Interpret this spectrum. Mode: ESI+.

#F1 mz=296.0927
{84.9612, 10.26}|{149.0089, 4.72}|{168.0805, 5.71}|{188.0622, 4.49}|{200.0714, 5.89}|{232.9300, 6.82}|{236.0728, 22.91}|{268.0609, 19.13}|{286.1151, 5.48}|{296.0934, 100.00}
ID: Precursor loses C2H4 to 268.0609, C2H4O2 to 236.0728. No confident formula. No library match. Observed at 2.2 min.

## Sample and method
Instrument: maXis
Preparation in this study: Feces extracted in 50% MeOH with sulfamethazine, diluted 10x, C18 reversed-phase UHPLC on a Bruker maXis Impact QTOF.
Material: standard mix
Method: C18 RP-UHPLC, Bruker maXis Impact
Run type: standard
Study: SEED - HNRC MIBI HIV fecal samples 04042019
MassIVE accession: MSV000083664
